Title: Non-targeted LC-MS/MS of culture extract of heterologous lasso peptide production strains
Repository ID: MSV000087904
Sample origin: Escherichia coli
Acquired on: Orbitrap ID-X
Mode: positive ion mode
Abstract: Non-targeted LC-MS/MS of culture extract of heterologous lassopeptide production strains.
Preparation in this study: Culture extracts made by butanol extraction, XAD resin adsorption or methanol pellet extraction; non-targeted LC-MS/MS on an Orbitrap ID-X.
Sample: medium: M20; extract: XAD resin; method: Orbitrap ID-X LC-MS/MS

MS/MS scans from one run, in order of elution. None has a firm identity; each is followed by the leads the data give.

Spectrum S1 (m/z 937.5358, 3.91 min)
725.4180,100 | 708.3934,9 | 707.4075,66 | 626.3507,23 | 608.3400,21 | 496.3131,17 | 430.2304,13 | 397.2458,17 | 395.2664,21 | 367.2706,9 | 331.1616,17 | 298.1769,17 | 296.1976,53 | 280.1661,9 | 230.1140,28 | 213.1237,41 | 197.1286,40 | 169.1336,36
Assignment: Best ion formula, uncertain: C43H73N10O13+. Confidence 0.56.
Peak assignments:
- 169.1336 = C9H17N2O+
- 197.1286 = C10H17N2O2+
- 213.1237 = C10H17N2O3+
- 230.1140 = C9H16N3O4+
- 280.1661 = C14H22N3O3+
- 296.1976 = C15H26N3O3+

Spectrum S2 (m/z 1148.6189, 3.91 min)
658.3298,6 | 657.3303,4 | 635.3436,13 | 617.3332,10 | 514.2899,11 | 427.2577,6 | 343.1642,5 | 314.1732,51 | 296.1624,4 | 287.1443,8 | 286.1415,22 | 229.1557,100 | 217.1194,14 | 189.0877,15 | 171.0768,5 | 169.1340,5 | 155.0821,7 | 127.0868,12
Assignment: Fragments with one fitting formula: 171.0768 C7H11N2O3+, 155.0821 C7H11N2O2+, 127.0868 C6H11N2O+.

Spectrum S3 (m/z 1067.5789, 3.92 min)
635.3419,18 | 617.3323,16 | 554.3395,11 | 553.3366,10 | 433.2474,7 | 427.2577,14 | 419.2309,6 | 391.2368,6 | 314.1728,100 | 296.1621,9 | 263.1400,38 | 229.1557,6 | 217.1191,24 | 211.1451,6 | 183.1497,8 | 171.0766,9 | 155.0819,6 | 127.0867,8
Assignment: Best ion formula, uncertain: C52H79N10O14+. Confidence 0.54.
Peak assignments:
- 127.0867 = C6H11N2O+
- 155.0819 = C7H11N2O2+
- 171.0766 = C7H11N2O3+
- 183.1497 = C10H19N2O+
- 211.1451 = C11H19N2O2+
- 229.1557 = C11H21N2O3+
- 263.1400 = C14H19N2O3+
- 296.1621 = C15H18N7+
- 314.1728 = C15H20N7O+
- 427.2577 = C21H31N8O2+

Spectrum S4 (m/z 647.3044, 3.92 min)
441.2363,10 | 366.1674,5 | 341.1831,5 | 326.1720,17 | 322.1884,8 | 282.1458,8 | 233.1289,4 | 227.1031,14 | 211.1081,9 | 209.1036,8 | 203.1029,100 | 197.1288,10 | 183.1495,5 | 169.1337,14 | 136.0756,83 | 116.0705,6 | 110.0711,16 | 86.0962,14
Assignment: Best ion formula, uncertain: C30H43N6O10+. Confidence 0.61.
Peak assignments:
- 86.0962 = C5H12N+
- 110.0711 = C5H8N3+
- 116.0705 = C5H10NO2+
- 136.0756 = C8H10NO+
- 169.1337 = C9H17N2O+
- 183.1495 = C10H19N2O+
- 197.1288 = C10H17N2O2+
- 203.1029 = C8H15N2O4+
- 209.1036 = C9H13N4O2+
- 211.1081 = C10H15N2O3+
- 227.1031 = C10H15N2O4+
- 282.1458 = C13H20N3O4+
- 322.1884 = C15H24N5O3+
- 326.1720 = C15H24N3O5+
- 341.1831 = C15H25N4O5+

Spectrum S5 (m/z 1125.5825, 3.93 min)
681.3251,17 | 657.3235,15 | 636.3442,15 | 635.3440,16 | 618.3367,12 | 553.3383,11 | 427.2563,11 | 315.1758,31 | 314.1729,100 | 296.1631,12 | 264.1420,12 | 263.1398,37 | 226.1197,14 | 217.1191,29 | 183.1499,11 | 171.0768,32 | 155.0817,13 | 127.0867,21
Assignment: Best ion formula, uncertain: C48H87N10O16S2+. What was isolated is the M+2 isotope of that ion. Confidence 0.60.

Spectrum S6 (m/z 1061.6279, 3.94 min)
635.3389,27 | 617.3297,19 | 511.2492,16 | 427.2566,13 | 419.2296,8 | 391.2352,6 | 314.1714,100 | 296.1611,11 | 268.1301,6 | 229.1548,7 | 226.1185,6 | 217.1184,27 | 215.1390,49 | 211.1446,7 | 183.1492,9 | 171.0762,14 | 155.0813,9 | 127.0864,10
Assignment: Fragments with one fitting formula: 171.0762 C7H11N2O3+, 155.0813 C7H11N2O2+, 127.0864 C6H11N2O+.

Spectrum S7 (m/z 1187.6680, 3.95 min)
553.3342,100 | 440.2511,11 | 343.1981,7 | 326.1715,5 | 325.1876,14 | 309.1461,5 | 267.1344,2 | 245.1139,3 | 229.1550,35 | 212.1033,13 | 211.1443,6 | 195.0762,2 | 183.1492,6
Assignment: Best ion formula, uncertain: C54H92N12NaO16+. This ion alone may not settle the call. Much of the strong signal is not assigned to this ion.

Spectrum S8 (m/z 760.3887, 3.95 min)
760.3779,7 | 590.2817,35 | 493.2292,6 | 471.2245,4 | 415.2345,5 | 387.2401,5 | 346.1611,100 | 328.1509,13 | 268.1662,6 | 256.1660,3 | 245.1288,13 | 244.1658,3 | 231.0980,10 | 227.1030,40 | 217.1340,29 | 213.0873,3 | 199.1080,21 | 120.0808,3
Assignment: Likely formula C36H53N7O11 ([M+H]+, ion C36H54N7O11+). This scan alone may not settle the call. Confidence 0.85.
Peak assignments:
- 199.1080 = C9H15N2O3+
- 217.1340 = C13H17N2O+
- 227.1030 = C10H15N2O4+
- 245.1288 = C14H17N2O2+
- 268.1662 = C13H22N3O3+
- 387.2401 = C21H31N4O3+
- 415.2345 = C22H31N4O4+
- 493.2292 = C23H33N4O8+
- 590.2817 = C28H40N5O9+

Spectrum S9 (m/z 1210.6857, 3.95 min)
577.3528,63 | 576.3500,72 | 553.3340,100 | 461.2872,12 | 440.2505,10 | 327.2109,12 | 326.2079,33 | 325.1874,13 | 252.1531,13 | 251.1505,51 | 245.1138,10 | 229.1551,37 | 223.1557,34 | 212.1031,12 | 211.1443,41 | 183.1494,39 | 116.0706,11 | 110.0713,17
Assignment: Fragments with one fitting formula: 116.0706 C5H10NO2+, 110.0713 C5H8N3+.

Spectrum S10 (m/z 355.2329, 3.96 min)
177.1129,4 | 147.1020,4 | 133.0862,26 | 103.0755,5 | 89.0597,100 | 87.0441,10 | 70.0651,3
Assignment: Tentatively COCCOCCOCCOCCOCCOCCOCCCO or a related isomer (C16H34O8, [M+H]+). Confidence 0.51.
Peak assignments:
- 87.0441 = C4H7O2+
- 89.0597 = C4H9O2+
- 103.0755 = C5H11O2+
- 147.1020 = C7H15O3+
Candidates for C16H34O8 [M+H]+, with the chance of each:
- 0.23 COCCOCCOCCOCCOCCOCCOCCOC
- 0.05 COCCOCCOCCOCCOCCOCCOCCCO
- 0.72 none of these

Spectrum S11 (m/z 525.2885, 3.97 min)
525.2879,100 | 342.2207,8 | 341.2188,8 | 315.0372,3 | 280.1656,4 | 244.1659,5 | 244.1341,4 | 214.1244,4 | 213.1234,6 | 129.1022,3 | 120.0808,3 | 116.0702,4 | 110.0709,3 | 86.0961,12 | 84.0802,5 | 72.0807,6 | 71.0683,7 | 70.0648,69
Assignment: Fragments with one fitting formula: 116.0702 C5H10NO2+, 86.0961 C5H12N+, 72.0807 C4H10N+, 70.0648 C4H8N+.

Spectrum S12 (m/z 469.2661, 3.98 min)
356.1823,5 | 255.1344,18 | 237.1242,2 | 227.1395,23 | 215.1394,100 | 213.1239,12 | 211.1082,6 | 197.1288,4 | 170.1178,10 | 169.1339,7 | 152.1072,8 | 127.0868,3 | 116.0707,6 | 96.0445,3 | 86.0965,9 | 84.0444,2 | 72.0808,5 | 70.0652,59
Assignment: Likely formula C22H36N4O7 ([M+H]+, ion C22H37N4O7+). Confidence 0.85.
Peak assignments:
- 70.0652 = C4H8N+
- 72.0808 = C4H10N+
- 86.0965 = C5H12N+
- 116.0707 = C5H10NO2+
- 152.1072 = C9H14NO+
- 169.1339 = C9H17N2O+
- 170.1178 = C9H16NO2+
- 211.1082 = C10H15N2O3+
- 213.1239 = C10H17N2O3+
- 215.1394 = C10H19N2O3+
- 227.1395 = C11H19N2O3+
- 255.1344 = C12H19N2O4+
- 356.1823 = C16H26N3O6+

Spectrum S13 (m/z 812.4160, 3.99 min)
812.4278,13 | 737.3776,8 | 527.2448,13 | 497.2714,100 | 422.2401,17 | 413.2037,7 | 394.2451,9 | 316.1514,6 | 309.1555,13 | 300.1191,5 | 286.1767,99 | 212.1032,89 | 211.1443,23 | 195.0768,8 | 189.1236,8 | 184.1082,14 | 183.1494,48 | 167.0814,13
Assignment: Likely formula C35H57N9O13 ([M+H]+, ion C35H58N9O13+). Confidence 0.82.
Peak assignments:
- 167.0814 = C8H11N2O2+
- 183.1494 = C10H19N2O+
- 184.1082 = C8H14N3O2+
- 189.1236 = C8H17N2O3+
- 195.0768 = C9H11N2O3+
- 211.1443 = C11H19N2O2+
- 212.1032 = C9H14N3O3+
- 300.1191 = C12H18N3O6+

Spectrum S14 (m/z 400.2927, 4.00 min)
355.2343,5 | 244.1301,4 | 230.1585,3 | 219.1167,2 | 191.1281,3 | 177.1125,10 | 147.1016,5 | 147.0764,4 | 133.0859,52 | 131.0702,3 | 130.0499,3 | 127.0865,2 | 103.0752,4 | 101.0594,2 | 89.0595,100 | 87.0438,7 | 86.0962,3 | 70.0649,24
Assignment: Best ion formula, uncertain: C18H42NO8+. Likely class: Organooxygen compounds. This scan alone may not settle the call. Confidence 0.87.
Peak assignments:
- 87.0438 = C4H7O2+
- 89.0595 = C4H9O2+
- 103.0752 = C5H11O2+
- 147.1016 = C7H15O3+
- 177.1125 = C8H17O4+

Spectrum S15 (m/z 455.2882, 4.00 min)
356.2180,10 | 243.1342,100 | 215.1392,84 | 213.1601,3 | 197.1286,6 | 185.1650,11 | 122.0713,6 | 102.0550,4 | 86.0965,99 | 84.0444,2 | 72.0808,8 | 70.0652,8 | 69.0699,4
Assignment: Likely formula C22H38N4O6 ([M+H]+, ion C22H39N4O6+). Confidence 0.81.
Peak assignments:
- 70.0652 = C4H8N+
- 72.0808 = C4H10N+
- 86.0965 = C5H12N+
- 102.0550 = C4H8NO2+
- 122.0713 = C6H8N3+
- 185.1650 = C10H21N2O+
- 197.1286 = C10H17N2O2+
- 215.1392 = C10H19N2O3+
- 243.1342 = C11H19N2O4+
- 356.2180 = C17H30N3O5+ (C5H9NO lost)
Candidates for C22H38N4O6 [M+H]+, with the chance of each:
- 0.05 CCC(C)C1NC(=O)C(CCC(=O)O)NC(=O)C(C(C)CC)NC(=O)C(C(C)C)NC1=O (in silico)
- 0.03 CCC(C)C1NC(=O)C(CCC(=O)O)NC(=O)C(C(C)C)NC(=O)C(C(C)CC)NC1=O (in silico)
- 0.03 CCC(C)C1NC(=O)C(CCC(=O)O)NC(=O)C(CC(C)C)NC(=O)C(C(C)C)NC1=O (in silico)
- 0.89 none of these

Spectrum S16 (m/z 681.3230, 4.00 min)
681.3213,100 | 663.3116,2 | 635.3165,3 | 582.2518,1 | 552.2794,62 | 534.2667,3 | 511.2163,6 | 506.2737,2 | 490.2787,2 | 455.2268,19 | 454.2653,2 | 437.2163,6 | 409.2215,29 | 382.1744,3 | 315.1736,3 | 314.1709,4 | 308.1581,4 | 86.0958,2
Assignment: Tentatively CC(NC(=O)C(N)C(C)C)C(=O)N1CCCC1C(=O)NC(Cc1ccccc1)C(=O)N1CCCC1C(=O)NC(CCC(=O)O)C(=O)O or a related isomer (C32H46N6O9, [M+Na]+). Confidence 0.51.
Peak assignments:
- 308.1581 = C13H23N3NaO4+
- 314.1709 = C14H24N3O5+
- 315.1736 = C23H23O+
- 382.1744 = C19H25N3NaO4+
- 534.2667 = C26H41NNaO9+
- 552.2794 = C27H39N5NaO6+
- 635.3165 = C31H44N6NaO7+ (CH2O2 lost)
- 681.3213 = precursor
Candidates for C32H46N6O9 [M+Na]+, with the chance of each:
- 0.35 CC(NC(=O)C(N)C(C)C)C(=O)N1CCCC1C(=O)NC(Cc1ccccc1)C(=O)N1CCCC1C(=O)NC(CCC(=O)O)C(=O)O
- 0.65 none of these

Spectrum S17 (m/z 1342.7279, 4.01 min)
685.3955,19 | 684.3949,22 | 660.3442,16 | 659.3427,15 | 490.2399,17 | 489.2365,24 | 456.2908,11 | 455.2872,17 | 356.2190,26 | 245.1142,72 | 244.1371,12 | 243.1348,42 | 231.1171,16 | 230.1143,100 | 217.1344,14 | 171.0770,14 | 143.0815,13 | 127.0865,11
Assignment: Fragments with one fitting formula: 171.0770 C7H11N2O3+, 143.0815 C6H11N2O2+, 127.0865 C6H11N2O+.

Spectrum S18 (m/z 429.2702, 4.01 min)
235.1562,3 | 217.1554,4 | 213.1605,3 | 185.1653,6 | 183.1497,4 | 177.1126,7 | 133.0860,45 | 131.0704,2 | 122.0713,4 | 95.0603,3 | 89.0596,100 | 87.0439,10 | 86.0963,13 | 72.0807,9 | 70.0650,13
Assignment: Likely formula C20H36N4O6 ([M+H]+, ion C20H37N4O6+). This scan alone may not settle the call. Confidence 0.72.
Peak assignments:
- 70.0650 = C4H8N+
- 72.0807 = C4H10N+
- 86.0963 = C5H12N+
- 87.0439 = C4H7O2+
- 89.0596 = C4H9O2+
- 185.1653 = C10H21N2O+

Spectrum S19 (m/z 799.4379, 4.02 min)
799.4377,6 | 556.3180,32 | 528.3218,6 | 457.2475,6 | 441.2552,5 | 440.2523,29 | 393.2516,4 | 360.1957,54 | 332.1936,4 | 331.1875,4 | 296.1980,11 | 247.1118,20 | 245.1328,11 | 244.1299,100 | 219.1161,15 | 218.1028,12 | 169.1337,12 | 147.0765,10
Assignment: Best ion formula, uncertain: C39H59N8O10+. This ion alone may not settle the call. Confidence 0.57.
Peak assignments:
- 147.0765 = C5H11N2O3+
- 169.1337 = C9H17N2O+
- 219.1161 = C17H15+
- 332.1936 = C13H26N5O5+
- 360.1957 = C24H26NO2+
- 393.2516 = C21H29N8+
- 528.3218 = C33H42N3O3+
- 556.3180 = C34H42N3O4+
- 799.4377 = precursor

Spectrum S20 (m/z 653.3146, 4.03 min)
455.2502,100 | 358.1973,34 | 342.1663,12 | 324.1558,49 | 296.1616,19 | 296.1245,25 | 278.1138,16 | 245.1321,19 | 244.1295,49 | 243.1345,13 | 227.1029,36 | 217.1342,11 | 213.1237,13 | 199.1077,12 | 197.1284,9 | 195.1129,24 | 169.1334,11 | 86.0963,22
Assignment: Likely formula C29H44N6O11 ([M+H]+, ion C29H45N6O11+). This scan alone may not settle the call. Confidence 0.76.
Peak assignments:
- 86.0963 = C5H12N+
- 169.1334 = C9H17N2O+
- 195.1129 = C10H15N2O2+
- 197.1284 = C10H17N2O2+
- 199.1077 = C9H15N2O3+
- 213.1237 = C10H17N2O3+
- 217.1342 = C13H17N2O+
- 227.1029 = C10H15N2O4+
- 244.1295 = C10H18N3O4+
- 278.1138 = C13H16N3O4+
- 296.1245 = C13H18N3O5+
- 296.1616 = C14H22N3O4+
- 324.1558 = C15H22N3O5+
- 342.1663 = C15H24N3O6+
- 358.1973 = C16H28N3O6+

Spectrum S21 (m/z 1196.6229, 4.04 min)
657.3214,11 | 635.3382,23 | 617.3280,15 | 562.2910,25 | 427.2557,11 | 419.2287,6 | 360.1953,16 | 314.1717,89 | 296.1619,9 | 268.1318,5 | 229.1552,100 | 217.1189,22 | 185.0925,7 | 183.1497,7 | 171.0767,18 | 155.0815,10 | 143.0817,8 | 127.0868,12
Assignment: Fragments with one fitting formula: 171.0767 C7H11N2O3+, 155.0815 C7H11N2O2+, 143.0817 C6H11N2O2+, 127.0868 C6H11N2O+.

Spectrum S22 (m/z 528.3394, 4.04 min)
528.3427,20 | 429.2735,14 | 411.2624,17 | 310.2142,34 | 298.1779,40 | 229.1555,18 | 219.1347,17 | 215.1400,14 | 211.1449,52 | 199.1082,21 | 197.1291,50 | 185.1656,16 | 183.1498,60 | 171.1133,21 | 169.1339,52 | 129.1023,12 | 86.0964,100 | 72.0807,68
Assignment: Best ion formula, uncertain: C25H46N5O7+. This ion alone may not settle the call. Confidence 0.60.
Peak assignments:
- 72.0807 = C4H10N+
- 86.0964 = C5H12N+
- 129.1023 = C6H13N2O+
- 169.1339 = C9H17N2O+
- 171.1133 = C8H15N2O2+
- 183.1498 = C10H19N2O+
- 185.1656 = C10H21N2O+
- 197.1291 = C10H17N2O2+
- 199.1082 = C9H15N2O3+
- 211.1449 = C11H19N2O2+
- 215.1400 = C10H19N2O3+
- 219.1347 = C9H19N2O4+
- 229.1555 = C11H21N2O3+
- 298.1779 = C16H26O5+•
- 310.2142 = C18H30O4+•
- 528.3427 = precursor

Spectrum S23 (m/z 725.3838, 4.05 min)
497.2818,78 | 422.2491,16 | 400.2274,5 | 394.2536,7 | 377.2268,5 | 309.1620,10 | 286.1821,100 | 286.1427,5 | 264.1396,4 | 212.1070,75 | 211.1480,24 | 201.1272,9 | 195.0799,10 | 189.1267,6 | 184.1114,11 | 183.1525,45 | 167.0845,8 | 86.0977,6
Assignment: Likely formula C32H52N8O11 ([M+H]+, ion C32H53N8O11+). Likely class: Polypeptides. Confidence 0.97.
Peak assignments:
- 184.1114 = C13H14N+
- 189.1267 = C13H17O+
- 195.0799 = C14H11O+
- 201.1272 = C14H17O+
- 211.1480 = C16H19+
- 212.1070 = C14H14NO+
- 309.1620 = C8H21N8O5+

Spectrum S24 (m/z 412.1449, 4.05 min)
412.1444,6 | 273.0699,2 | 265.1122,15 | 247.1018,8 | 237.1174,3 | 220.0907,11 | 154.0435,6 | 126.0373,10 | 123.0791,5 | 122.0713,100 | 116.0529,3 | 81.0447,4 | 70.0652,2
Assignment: Candidate ion formulas, none certain: C20H22N5O3S+ (100% of fragment height). Top candidate: [M+H]+ of C20H21N5O3S. Under C20H22N5O3S+: fragment formulas: 265.1122 C12H17N4OS+, 247.1018 C12H15N4S+, 220.0907 C11H14N3S+, 154.0435 C6H8N3S+, 126.0373 C6H8NS+, 122.0713 C6H8N3+, 81.0447 C4H5N2+.

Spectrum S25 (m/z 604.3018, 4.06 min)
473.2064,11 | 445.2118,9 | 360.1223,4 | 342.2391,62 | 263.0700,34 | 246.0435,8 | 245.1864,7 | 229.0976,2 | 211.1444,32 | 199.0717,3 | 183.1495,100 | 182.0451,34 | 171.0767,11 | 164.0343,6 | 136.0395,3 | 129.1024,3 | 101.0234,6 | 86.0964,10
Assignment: Fragments with one fitting formula: 171.0767 C7H11N2O3+, 101.0234 C4H5O3+, 86.0964 C5H12N+.
